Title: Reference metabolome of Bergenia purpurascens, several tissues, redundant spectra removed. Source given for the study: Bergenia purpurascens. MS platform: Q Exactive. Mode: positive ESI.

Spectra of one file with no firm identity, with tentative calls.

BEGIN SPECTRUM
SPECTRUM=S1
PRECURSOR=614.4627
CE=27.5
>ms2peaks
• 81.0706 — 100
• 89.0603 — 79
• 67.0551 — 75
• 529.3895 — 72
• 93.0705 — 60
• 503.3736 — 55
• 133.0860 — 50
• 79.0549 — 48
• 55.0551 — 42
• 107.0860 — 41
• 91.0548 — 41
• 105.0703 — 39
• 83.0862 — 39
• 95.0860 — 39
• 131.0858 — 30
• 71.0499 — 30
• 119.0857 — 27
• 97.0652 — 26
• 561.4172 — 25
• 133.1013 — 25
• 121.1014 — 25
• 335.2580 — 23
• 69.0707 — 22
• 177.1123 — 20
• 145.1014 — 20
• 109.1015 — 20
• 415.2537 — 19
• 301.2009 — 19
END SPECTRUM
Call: Ion C34H64NO8+, likely [M+NH4]+ of C34H60O8; structure open.
Peaks:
  561.4172 = C34H57O6+ loss of 2 H2O + NH3
  529.3895 = C33H53O5+ loss of CH11NO3
  503.3736 = C31H51O5+ loss of C3H13NO3
  335.2580 = C21H35O3+
  301.2009 = C16H29O5+
  145.1014 = C11H13+
  133.1013 = C10H13+
  131.0858 = C10H11+
  121.1014 = C9H13+
  119.0857 = C9H11+
  109.1015 = C8H13+
  107.0860 = C8H11+
  105.0703 = C8H9+
  97.0652 = C6H9O+
  95.0860 = C7H11+
  93.0705 = C7H9+
  91.0548 = C7H7+
  83.0862 = C6H11+
  81.0706 = C6H9+
  79.0549 = C6H7+
  71.0499 = C4H7O+
  69.0707 = C5H9+
  67.0551 = C5H7+
  55.0551 = C4H7+

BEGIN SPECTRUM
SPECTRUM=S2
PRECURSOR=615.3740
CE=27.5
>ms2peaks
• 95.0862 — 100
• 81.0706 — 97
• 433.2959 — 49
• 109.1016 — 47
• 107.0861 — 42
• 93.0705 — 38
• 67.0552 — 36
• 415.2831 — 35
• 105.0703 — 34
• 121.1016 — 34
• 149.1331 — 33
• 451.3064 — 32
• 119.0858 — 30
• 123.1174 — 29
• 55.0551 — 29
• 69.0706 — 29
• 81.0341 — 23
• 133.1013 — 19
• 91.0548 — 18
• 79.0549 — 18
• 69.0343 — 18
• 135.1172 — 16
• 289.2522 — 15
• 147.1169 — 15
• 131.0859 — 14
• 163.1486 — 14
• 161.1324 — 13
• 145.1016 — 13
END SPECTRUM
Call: Ion formula probably C32H55O11+.
Peaks:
  451.3064 = C26H43O6+ loss of C6H12O5
  433.2959 = C26H41O5+ loss of C6H14O6
  289.2522 = C20H33O+
  163.1486 = C12H19+
  161.1324 = C12H17+
  149.1331 = C11H17+
  147.1169 = C11H15+
  145.1016 = C11H13+
  135.1172 = C10H15+
  133.1013 = C10H13+
  131.0859 = C10H11+
  123.1174 = C9H15+
  121.1016 = C9H13+
  119.0858 = C9H11+
  109.1016 = C8H13+
  107.0861 = C8H11+
  105.0703 = C8H9+
  95.0862 = C7H11+
  93.0705 = C7H9+
  91.0548 = C7H7+
  81.0706 = C6H9+
  81.0341 = C5H5O+
  79.0549 = C6H7+
  69.0706 = C5H9+
  69.0343 = C4H5O+
  67.0552 = C5H7+
  55.0551 = C4H7+

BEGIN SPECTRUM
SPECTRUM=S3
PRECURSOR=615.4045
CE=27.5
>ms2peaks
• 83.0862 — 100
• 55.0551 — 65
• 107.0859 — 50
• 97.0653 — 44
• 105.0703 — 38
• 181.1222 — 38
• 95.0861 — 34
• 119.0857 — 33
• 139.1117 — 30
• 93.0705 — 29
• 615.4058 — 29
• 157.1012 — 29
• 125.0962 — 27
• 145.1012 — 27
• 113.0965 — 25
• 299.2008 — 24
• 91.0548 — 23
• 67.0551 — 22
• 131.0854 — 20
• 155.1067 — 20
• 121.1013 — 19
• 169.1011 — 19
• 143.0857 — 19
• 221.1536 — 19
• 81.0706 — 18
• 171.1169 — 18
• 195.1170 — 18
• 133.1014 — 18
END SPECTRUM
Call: Fragments with one fitting formula: 171.1169 C13H15+, 169.1011 C13H13+, 157.1012 C12H13+, 155.1067 C9H15O2+, 145.1012 C11H13+, 143.0857 C11H11+, 139.1117 C9H15O+, 133.1014 C10H13+, 131.0854 C10H11+, 125.0962 C8H13O+, 121.1013 C9H13+, 119.0857 C9H11+, 113.0965 C7H13O+, 107.0859 C8H11+, 105.0703 C8H9+, 97.0653 C6H9O+, 95.0861 C7H11+, 93.0705 C7H9+, 91.0548 C7H7+. Commonly read as 91.0548 (benzyl or tropylium), though other structures fit. No formula scored well. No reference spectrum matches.

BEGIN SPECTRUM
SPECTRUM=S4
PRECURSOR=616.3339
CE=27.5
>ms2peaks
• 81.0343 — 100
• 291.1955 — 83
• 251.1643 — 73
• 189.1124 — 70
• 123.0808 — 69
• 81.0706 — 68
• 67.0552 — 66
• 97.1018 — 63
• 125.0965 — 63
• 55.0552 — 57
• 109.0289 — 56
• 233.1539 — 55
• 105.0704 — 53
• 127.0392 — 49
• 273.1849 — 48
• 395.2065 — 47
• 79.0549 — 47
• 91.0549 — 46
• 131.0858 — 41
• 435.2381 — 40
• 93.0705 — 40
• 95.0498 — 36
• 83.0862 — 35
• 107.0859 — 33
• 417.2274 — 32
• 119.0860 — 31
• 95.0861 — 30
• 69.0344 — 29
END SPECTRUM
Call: Fragments with one fitting formula: 131.0858 C10H11+, 127.0392 C6H7O3+, 125.0965 C8H13O+, 123.0808 C8H11O+, 119.0860 C9H11+, 109.0289 C6H5O2+, 107.0859 C8H11+, 105.0704 C8H9+, 97.1018 C7H13+, 95.0861 C7H11+. No formula scored well. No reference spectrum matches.

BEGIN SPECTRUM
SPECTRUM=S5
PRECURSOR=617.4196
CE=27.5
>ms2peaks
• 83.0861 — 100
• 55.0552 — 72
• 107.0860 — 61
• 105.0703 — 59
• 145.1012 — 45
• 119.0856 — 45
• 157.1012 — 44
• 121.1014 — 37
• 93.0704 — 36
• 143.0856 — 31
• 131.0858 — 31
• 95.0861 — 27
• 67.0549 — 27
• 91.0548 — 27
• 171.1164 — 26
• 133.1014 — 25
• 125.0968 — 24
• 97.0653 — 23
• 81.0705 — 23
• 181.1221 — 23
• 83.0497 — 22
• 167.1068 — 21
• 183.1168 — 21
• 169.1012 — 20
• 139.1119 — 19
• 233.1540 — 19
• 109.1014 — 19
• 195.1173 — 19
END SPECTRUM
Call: Ion formula probably C40H57O5+. Class: Prenol lipids.
Peaks:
  233.1540 = C15H21O2+
  195.1173 = C15H15+
  183.1168 = C14H15+
  181.1221 = C11H17O2+
  171.1164 = C13H15+
  169.1012 = C13H13+
  167.1068 = C10H15O2+
  157.1012 = C12H13+
  145.1012 = C11H13+
  143.0856 = C11H11+
  139.1119 = C9H15O+
  133.1014 = C10H13+
  131.0858 = C10H11+
  125.0968 = C8H13O+
  121.1014 = C9H13+
  119.0856 = C9H11+
  109.1014 = C8H13+
  107.0860 = C8H11+
  105.0703 = C8H9+
  97.0653 = C6H9O+
  95.0861 = C7H11+
  93.0704 = C7H9+
  91.0548 = C7H7+
  83.0861 = C6H11+
  83.0497 = C5H7O+
  81.0705 = C6H9+
  67.0549 = C5H7+
  55.0552 = C4H7+

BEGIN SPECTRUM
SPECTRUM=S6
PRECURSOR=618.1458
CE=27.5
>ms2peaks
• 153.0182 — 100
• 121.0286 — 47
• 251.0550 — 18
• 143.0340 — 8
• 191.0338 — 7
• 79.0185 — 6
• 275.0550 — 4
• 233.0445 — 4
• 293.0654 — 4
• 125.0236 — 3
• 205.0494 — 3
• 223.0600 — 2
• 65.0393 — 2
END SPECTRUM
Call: Ion C28H28NO15+, likely [M+NH4]+ of C28H24O15; structure open.
Peaks:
  275.0550 = C14H11O6+
  251.0550 = C12H11O6+
  191.0338 = C10H7O4+
  153.0182 = C7H5O4+
  143.0340 = C6H7O4+
  121.0286 = C7H5O2+
  79.0185 = C5H3O+

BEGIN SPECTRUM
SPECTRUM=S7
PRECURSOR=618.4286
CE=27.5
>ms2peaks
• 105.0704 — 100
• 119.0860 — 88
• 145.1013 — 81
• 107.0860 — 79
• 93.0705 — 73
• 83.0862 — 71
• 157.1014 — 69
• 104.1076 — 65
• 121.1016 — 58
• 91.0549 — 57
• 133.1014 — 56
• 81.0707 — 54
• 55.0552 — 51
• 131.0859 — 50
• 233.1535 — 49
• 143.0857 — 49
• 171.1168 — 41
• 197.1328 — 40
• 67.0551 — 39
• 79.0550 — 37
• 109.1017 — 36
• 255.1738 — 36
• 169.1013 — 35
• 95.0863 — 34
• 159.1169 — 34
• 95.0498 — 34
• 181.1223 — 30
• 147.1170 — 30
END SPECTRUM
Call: Fragments with one fitting formula: 171.1168 C13H15+, 169.1013 C13H13+, 159.1169 C12H15+, 157.1014 C12H13+, 147.1170 C11H15+, 145.1013 C11H13+, 143.0857 C11H11+, 133.1014 C10H13+, 131.0859 C10H11+, 121.1016 C9H13+, 119.0860 C9H11+, 109.1017 C8H13+, 107.0860 C8H11+, 105.0704 C8H9+, 104.1076 C5H14NO+, 93.0705 C7H9+. Commonly read as 104.1076 (choline), though other structures fit. No formula scored well. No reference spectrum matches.

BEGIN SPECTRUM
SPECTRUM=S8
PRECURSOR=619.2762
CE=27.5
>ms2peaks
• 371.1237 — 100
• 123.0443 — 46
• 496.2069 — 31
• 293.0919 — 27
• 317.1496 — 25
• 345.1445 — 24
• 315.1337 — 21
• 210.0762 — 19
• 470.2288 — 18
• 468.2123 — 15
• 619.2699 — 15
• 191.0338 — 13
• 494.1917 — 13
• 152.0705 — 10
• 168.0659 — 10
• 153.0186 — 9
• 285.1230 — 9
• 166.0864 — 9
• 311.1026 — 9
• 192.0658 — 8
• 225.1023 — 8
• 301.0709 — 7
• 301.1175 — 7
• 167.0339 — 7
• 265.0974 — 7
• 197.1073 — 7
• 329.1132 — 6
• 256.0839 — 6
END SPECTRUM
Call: Fragments with one fitting formula: 168.0659 C8H10NO3+, 152.0705 C8H10NO2+, 123.0443 C7H7O2+. Candidate ion formulas, none certain: C33H39N4O8+ (100% of fragment height). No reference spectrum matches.

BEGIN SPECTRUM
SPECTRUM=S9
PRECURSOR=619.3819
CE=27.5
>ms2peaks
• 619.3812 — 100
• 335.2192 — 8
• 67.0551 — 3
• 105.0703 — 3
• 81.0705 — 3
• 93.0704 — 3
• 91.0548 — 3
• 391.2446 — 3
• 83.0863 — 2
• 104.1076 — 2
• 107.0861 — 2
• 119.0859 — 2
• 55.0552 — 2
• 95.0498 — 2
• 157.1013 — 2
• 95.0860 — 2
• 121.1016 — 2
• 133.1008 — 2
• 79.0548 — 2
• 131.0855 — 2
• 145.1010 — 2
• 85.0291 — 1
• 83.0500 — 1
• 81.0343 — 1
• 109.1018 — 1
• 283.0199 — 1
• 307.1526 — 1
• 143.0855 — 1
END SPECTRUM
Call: Ion C33H56NaO9+, likely [M+Na]+ of C33H56O9; structure open.
Peaks:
  619.3812 = C33H56NaO9+ (precursor)
  391.2446 = C21H36NaO5+
  335.2192 = C18H32NaO4+
  307.1526 = C15H24NaO5+
  157.1013 = C12H13+
  145.1010 = C11H13+
  143.0855 = C11H11+
  133.1008 = C10H13+
  131.0855 = C10H11+
  121.1016 = C9H13+
  119.0859 = C9H11+
  109.1018 = C8H13+
  107.0861 = C8H11+
  105.0703 = C8H9+
  95.0860 = C7H11+
  95.0498 = C6H7O+
  93.0704 = C7H9+
  91.0548 = C7H7+
  85.0291 = C4H5O2+
  83.0863 = C6H11+
  83.0500 = C5H7O+
  81.0705 = C6H9+
  81.0343 = C5H5O+
  79.0548 = C6H7+
  67.0551 = C5H7+
  55.0552 = C4H7+

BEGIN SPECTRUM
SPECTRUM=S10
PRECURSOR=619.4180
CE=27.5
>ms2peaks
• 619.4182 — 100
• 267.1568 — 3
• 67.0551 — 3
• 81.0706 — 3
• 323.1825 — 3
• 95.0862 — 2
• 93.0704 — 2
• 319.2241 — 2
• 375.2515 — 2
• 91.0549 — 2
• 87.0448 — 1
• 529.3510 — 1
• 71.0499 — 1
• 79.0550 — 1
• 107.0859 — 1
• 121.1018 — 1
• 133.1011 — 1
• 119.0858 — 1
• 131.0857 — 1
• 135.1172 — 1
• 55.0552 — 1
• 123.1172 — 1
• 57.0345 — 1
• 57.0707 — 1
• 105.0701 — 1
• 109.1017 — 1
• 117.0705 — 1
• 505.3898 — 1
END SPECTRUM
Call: Ion formula probably C34H60NaO8+.
Peaks:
  619.4182 = C34H60NaO8+ (precursor)
  505.3898 = C31H53O5+ loss of C3H7NaO3
  375.2515 = C21H36NaO4+
  323.1825 = C16H28NaO5+
  319.2241 = C18H32NaO3+
  267.1568 = C13H24NaO4+
  135.1172 = C10H15+
  133.1011 = C10H13+
  131.0857 = C10H11+
  123.1172 = C9H15+
  121.1018 = C9H13+
  119.0858 = C9H11+
  117.0705 = C9H9+
  109.1017 = C8H13+
  107.0859 = C8H11+
  105.0701 = C8H9+
  95.0862 = C7H11+
  93.0704 = C7H9+
  91.0549 = C7H7+
  87.0448 = C4H7O2+
  81.0706 = C6H9+
  79.0550 = C6H7+
  71.0499 = C4H7O+
  67.0551 = C5H7+
  57.0707 = C4H9+
  55.0552 = C4H7+

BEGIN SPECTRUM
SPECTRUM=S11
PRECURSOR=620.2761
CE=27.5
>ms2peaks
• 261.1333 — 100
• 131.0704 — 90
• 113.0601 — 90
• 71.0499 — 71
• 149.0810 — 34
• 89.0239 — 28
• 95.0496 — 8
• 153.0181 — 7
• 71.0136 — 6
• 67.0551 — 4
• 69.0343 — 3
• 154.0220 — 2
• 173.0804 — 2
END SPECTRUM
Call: Ion formula probably C24H46NO17+.
Chance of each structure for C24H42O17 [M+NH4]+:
  CC1OC(OC2C(C)OC(OC3C(C)OC(OC4C(C)OC(O)C(O)C4O)C(O)C3O)C(O)C2O)C(O)C(O)C1O 0.11
  CC1OC(OC2C(O)C(C)OC(OC3C(O)C(C)OC(OC4C(O)OC(C)C(O)C4O)C3O)C2O)C(O)C(O)C1O 0.05
  CC1OC(OC2C(C)OC(OC3C(OC4C(O)OC(C)C(O)C4O)OC(C)C(O)C3O)C(O)C2O)C(O)C(O)C1O 0.03
  other 0.81
Peaks:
  261.1333 = C12H21O6+
  153.0181 = C7H5O4+
  149.0810 = C6H13O4+
  131.0704 = C6H11O3+
  113.0601 = C6H9O2+
  95.0496 = C6H7O+
  89.0239 = C3H5O3+
  71.0499 = C4H7O+
  71.0136 = C3H3O2+

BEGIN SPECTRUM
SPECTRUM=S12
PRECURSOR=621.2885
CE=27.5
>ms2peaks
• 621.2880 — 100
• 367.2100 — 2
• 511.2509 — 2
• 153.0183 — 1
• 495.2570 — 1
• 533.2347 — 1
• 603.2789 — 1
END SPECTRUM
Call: Ion formula probably C30H46NaO12+.
Peaks:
  621.2880 = C30H46NaO12+ (precursor)
  603.2789 = C30H44NaO11+ loss of H2O
  533.2347 = C26H38NaO10+ loss of C4H8O2
  511.2509 = C24H40NaO10+ loss of C6H6O2
  495.2570 = C24H40NaO9+ loss of C6H6O3
  367.2100 = C18H32NaO6+
  153.0183 = C7H5O4+

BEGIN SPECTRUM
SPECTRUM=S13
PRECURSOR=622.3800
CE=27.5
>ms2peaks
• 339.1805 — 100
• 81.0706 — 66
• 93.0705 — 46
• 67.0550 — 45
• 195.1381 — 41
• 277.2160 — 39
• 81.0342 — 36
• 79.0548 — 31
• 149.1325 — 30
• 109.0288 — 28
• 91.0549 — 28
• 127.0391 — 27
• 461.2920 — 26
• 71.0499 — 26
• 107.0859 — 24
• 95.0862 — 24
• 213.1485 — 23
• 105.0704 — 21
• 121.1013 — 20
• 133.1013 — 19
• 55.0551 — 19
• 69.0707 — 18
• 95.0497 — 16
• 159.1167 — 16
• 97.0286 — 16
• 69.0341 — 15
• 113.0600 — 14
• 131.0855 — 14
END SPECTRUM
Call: Ion formula probably C30H56NO12+.
Peaks:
  339.1805 = C18H27O6+
  277.2160 = C18H29O2+
  213.1485 = C12H21O3+
  195.1381 = C12H19O2+
  159.1167 = C12H15+
  149.1325 = C11H17+
  133.1013 = C10H13+
  131.0855 = C10H11+
  127.0391 = C6H7O3+
  121.1013 = C9H13+
  113.0600 = C6H9O2+
  109.0288 = C6H5O2+
  107.0859 = C8H11+
  105.0704 = C8H9+
  97.0286 = C5H5O2+
  95.0862 = C7H11+
  95.0497 = C6H7O+
  93.0705 = C7H9+
  91.0549 = C7H7+
  81.0706 = C6H9+
  81.0342 = C5H5O+
  79.0548 = C6H7+
  71.0499 = C4H7O+
  69.0707 = C5H9+
  69.0341 = C4H5O+
  67.0550 = C5H7+
  55.0551 = C4H7+

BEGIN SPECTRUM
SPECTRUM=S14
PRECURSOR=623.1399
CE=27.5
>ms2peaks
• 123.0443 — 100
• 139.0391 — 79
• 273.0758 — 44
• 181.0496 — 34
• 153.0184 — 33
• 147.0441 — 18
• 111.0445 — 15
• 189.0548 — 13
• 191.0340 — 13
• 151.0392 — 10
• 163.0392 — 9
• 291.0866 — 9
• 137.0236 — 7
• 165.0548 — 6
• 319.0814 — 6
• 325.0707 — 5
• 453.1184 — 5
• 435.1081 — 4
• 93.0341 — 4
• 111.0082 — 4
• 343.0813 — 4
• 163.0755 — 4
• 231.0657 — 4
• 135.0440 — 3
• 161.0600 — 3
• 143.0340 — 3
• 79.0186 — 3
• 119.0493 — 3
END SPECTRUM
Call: Ion C31H27O14+, likely [M+H]+ of C31H26O14; structure open.
Peaks:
  453.1184 = C24H21O9+ loss of C7H6O5
  435.1081 = C24H19O8+ loss of C7H8O6
  343.0813 = C18H15O7+
  325.0707 = C18H13O6+
  319.0814 = C16H15O7+
  291.0866 = C15H15O6+
  273.0758 = C15H13O5+
  191.0340 = C10H7O4+
  189.0548 = C11H9O3+
  181.0496 = C9H9O4+
  165.0548 = C9H9O3+
  163.0392 = C9H7O3+
  153.0184 = C7H5O4+
  151.0392 = C8H7O3+
  147.0441 = C9H7O2+
  139.0391 = C7H7O3+
  137.0236 = C7H5O3+
  123.0443 = C7H7O2+
  111.0445 = C6H7O2+
  111.0082 = C5H3O3+
  93.0341 = C6H5O+

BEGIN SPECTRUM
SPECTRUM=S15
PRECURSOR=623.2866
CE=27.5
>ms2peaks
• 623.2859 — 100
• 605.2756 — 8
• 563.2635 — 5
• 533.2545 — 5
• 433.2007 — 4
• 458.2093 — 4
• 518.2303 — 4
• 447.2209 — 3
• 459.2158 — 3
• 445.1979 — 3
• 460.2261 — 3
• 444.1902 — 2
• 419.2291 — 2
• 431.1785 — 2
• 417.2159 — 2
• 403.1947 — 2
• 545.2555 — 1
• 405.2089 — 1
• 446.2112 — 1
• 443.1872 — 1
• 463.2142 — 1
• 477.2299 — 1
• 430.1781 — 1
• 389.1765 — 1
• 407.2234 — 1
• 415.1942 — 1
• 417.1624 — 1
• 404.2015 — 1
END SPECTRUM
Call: Ion formula probably C36H39N4O6+.
Peaks:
  623.2859 = C36H39N4O6+ (precursor)
  605.2756 = C36H37N4O5+ loss of H2O
  563.2635 = C34H35N4O4+ loss of C2H4O2
  545.2555 = C34H33N4O3+ loss of C2H6O3
  533.2545 = C33H33N4O3+ loss of C3H6O3
  518.2303 = C29H32N3O6+ loss of C7H7N
  459.2158 = C29H31O5+ loss of C7H8N4O
  447.2209 = C31H29NO2+•
  446.2112 = C31H28NO2+ loss of C5H11N3O4
  443.1872 = C29H23N4O+ loss of C7H16O5
  433.2007 = C27H29O5+ loss of C9H10N4O
  431.1785 = C34H23+ loss of C2H16N4O6
  419.2291 = C21H31N4O5+
  417.2159 = C26H29N2O3+
  417.1624 = C33H21+
  415.1942 = C30H25NO+•
  407.2234 = C27H27N4+
  404.2015 = C29H26NO+
  403.1947 = C29H25NO+•
  389.1765 = C26H21N4+
